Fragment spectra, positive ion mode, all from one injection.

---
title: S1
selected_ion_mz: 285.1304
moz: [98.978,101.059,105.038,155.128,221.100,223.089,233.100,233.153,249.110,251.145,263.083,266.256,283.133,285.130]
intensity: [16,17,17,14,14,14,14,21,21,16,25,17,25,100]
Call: Tentative composition C12H22NaO6+. This ion alone may not settle the call. Some main peaks are unassigned, so the spectrum may be mixed. It comes off at 175 s.

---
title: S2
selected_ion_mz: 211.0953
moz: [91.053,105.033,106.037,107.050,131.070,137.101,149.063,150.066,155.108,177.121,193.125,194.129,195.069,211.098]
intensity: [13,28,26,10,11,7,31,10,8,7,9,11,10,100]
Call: Ion formula C11H15O4+; adduct and structure open. This scan alone may not settle the call. It comes off at 182 s.

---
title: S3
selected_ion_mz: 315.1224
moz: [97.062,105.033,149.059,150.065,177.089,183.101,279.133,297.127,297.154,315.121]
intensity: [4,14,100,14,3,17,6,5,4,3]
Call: [M+H]+ of C18H18O5, probably Diethylene glycol dibenzoate, O=C(OCCOCCOC(=O)c1ccccc1)c1ccccc1. This scan alone may not settle the call. It comes off at 176 s.
Fragment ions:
- 105.033 C7H5O+ benzoyl
- 149.059 C9H9O2+ (piece *CCOC(=O)c1ccccc1)
- 183.101 C10H15O3+
- 315.121 C18H19O5+ (precursor)
Candidates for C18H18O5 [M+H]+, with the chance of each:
- Diethylene glycol dibenzoate, O=C(OCCOCCOC(=O)c1ccccc1)c1ccccc1 81%
- not listed 19%

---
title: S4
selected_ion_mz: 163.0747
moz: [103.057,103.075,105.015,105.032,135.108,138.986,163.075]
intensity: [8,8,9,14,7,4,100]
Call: Ion formula C10H11O2+; adduct and structure open. This scan alone may not settle the call. It comes off at 172 s.

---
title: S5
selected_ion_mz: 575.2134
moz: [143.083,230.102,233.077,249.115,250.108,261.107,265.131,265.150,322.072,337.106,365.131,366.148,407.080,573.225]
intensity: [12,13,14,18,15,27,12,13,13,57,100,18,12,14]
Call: Tentative composition C27H36NaO12+. This scan alone may not settle the call. It comes off at 170 s.

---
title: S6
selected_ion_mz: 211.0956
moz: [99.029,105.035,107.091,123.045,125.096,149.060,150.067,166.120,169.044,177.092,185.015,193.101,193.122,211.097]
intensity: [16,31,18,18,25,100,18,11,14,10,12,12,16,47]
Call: Tentative composition C11H15O4+. It comes off at 172 s.
Fragment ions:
- 123.045 C7H7O2+ (loss of C4H8O2)
- 125.096 C8H13O+ (loss of C3H2O3)
- 149.060 C9H9O2+ (loss of C2H6O2)
- 211.097 C11H15O4+ (precursor)
Candidates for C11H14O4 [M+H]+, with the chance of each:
- 2-(2-Hydroxyethoxy)ethyl benzoate, O=C(OCCOCCO)c1ccccc1 38%
- not listed 62%

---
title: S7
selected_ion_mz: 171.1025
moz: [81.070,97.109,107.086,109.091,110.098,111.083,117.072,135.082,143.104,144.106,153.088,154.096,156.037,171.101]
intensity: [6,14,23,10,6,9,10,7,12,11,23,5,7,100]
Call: Tentative composition C9H15O3+. This scan alone may not settle the call. It comes off at 178 s.

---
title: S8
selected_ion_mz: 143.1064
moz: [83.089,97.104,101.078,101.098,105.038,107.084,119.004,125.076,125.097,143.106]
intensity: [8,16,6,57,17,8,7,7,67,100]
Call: Tentative composition C8H15O2+. This scan alone may not settle the call. It comes off at 179 s.

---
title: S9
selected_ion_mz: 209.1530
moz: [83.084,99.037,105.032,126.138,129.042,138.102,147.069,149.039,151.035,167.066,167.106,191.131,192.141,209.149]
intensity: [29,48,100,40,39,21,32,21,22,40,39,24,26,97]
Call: Tentative composition C13H21O2+. This scan alone may not settle the call. It comes off at 176 s.

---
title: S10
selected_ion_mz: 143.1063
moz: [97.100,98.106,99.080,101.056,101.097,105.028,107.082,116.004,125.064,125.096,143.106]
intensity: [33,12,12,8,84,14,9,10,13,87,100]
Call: C8H15O2+; most likely C8H14O2 as [M+H]+. No structure assigned. This scan alone may not settle the call. It comes off at 181 s.
Fragment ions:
- 97.100 C7H13+ (loss of CH2O2)
- 99.080 C6H11O+ (loss of C2H4O)
- 101.097 C6H13O+ (loss of C2H2O)
- 125.096 C8H13O+ (loss of H2O)
- 143.106 C8H15O2+ (precursor)
Candidates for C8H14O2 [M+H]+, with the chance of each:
- CCCC1CCCC(=O)O1 18%
- not listed 82%

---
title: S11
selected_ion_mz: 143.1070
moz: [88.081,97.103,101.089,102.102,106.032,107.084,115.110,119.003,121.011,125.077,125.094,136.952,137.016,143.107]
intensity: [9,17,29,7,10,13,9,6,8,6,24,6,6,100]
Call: Tentative composition C8H15O2+. It comes off at 180 s.

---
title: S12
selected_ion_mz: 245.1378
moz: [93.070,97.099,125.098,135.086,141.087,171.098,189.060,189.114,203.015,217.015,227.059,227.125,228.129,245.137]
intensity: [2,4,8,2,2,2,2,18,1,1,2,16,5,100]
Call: Tentative composition C12H21O5+. It comes off at 179 s.
Fragment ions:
- 93.070 C7H9+
- 189.114 C9H17O4+ (loss of C3H4O)
- 227.125 C12H19O4+ (loss of H2O)
- 245.137 C12H21O5+ (precursor)

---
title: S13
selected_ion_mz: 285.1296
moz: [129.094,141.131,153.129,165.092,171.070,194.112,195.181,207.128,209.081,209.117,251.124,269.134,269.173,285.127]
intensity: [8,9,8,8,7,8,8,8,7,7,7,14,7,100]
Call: Ion formula C12H22NaO6+; adduct and structure open. This ion alone may not settle the call. It comes off at 181 s.

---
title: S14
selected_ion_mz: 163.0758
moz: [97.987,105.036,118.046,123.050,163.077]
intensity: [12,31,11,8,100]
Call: Ion formula C10H11O2+; adduct and structure open. This scan alone may not settle the call. It comes off at 171 s.

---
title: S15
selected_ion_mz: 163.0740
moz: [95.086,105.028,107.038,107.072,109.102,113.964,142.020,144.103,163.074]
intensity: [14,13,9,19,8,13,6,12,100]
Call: Tentative composition C10H11O2+. This scan alone may not settle the call. It comes off at 182 s.

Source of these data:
Source given for the study: environmental samples
MS platform: maXis
Method: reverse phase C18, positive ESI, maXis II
Setting: temperate forest facility
Treatment: cadaver decomposition
Material: soil swab near human cadaver
Dataset: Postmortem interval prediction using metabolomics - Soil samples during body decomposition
